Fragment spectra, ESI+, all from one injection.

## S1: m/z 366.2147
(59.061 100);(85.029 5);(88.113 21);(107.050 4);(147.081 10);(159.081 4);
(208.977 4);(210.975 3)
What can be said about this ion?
By mass alone: 88.113 C5H14N+, 59.061 C2H7N2+. Ranked ion formulas (unconfirmed): C17H28N5O4+ (score 0.24, explains 86%). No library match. Retention 2.0 min.

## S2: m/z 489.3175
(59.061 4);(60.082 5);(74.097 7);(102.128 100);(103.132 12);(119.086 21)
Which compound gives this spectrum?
By mass alone: 119.086 C9H11+, 102.128 C6H16N+, 74.097 C4H12N+, 60.082 C3H10N+. Ranked ion formulas (unconfirmed): C24H45N2O8+ (score 0.22, explains 82%). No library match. Retention 2.3 min.

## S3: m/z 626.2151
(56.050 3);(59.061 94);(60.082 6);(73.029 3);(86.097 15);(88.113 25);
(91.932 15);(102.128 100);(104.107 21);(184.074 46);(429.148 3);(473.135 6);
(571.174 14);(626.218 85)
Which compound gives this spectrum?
By mass alone: 104.107 C5H14NO+, 102.128 C6H16N+, 88.113 C5H14N+, 86.097 C5H12N+, 60.082 C3H10N+, 59.061 C2H7N2+. Commonly read as 104.107 (choline), though other structures fit. No formula scored well. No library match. Retention 2.5 min.

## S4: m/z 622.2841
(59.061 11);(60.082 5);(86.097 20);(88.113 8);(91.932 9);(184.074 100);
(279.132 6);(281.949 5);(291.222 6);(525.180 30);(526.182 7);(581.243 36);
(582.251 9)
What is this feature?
By mass alone: 88.113 C5H14N+, 86.097 C5H12N+, 59.061 C2H7N2+. No formula scored well. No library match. Retention 4.2 min.

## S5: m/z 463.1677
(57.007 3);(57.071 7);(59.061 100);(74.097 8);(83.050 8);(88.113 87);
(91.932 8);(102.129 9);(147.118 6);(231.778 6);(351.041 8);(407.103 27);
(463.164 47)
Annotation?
By mass alone: 147.118 C11H15+, 102.129 C6H16N+, 88.113 C5H14N+, 83.050 C5H7O+, 74.097 C4H12N+, 59.061 C2H7N2+, 57.071 C4H9+. No formula scored well. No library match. Retention 4.9 min.

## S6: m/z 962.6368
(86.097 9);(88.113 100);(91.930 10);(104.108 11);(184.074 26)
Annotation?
By mass alone: 104.108 C5H14NO+, 88.113 C5H14N+, 86.097 C5H12N+. No formula scored well. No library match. Retention 5.0 min.

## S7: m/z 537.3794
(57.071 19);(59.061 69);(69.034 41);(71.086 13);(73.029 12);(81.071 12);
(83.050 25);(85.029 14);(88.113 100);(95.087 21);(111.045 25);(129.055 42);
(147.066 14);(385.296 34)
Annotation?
By mass alone: 95.087 C7H11+, 88.113 C5H14N+, 85.029 C4H5O2+, 83.050 C5H7O+, 81.071 C6H9+, 73.029 C3H5O2+, 71.086 C5H11+, 69.034 C4H5O+, 59.061 C2H7N2+, 57.071 C4H9+. No formula scored well. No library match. Retention 6.5 min.

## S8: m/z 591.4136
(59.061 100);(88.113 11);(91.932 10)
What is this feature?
By mass alone: 88.113 C5H14N+, 59.061 C2H7N2+. No formula scored well. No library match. Retention 7.0 min.

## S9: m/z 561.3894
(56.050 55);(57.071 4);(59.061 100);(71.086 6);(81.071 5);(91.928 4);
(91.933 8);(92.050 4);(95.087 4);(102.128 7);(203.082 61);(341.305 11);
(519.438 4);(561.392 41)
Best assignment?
By mass alone: 102.128 C6H16N+, 71.086 C5H11+, 59.061 C2H7N2+, 56.050 C3H6N+. Ranked ion formulas (unconfirmed): C32H53N2O6+ (score 0.21, explains 80%). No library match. Retention 8.8 min.

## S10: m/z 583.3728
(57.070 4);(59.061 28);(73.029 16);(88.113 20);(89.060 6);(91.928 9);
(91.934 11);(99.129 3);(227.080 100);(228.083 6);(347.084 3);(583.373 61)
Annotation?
By mass alone: 89.060 C4H9O2+, 88.113 C5H14N+, 73.029 C3H5O2+, 59.061 C2H7N2+. No formula scored well. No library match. Retention 9.1 min.

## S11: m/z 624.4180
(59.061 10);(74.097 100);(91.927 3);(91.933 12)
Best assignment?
By mass alone: 74.097 C4H12N+, 59.061 C2H7N2+. No formula scored well. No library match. Retention 9.3 min.

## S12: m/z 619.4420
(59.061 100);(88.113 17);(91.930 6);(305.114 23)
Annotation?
By mass alone: 88.113 C5H14N+, 59.061 C2H7N2+. No formula scored well. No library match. Retention 9.5 min.

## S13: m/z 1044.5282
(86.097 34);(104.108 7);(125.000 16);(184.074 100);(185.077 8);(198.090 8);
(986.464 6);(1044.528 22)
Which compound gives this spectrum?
By mass alone: 104.108 C5H14NO+, 86.097 C5H12N+. No formula scored well. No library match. Retention 10.2 min.

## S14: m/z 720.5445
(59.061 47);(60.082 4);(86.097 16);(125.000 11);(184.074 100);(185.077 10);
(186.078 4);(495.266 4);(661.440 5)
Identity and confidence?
By mass alone: 86.097 C5H12N+, 59.061 C2H7N2+. No formula scored well. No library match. Retention 12.7 min.

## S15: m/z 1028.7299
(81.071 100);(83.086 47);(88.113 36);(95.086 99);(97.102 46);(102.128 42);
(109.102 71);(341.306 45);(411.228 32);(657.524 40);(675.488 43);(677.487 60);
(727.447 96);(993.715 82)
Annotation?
By mass alone: 109.102 C8H13+, 102.128 C6H16N+, 97.102 C7H13+, 95.086 C7H11+, 88.113 C5H14N+, 83.086 C6H11+, 81.071 C6H9+. No formula scored well. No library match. Retention 15.5 min.

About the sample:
Sample origin: Homo sapiens
MS platform: Q-Exactive
Preparation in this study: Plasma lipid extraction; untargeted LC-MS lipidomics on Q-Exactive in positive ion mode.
Clinical group: early-stage lung cancer
Method: positive mode LC-MS, Q-Exactive
Material: plasma
Data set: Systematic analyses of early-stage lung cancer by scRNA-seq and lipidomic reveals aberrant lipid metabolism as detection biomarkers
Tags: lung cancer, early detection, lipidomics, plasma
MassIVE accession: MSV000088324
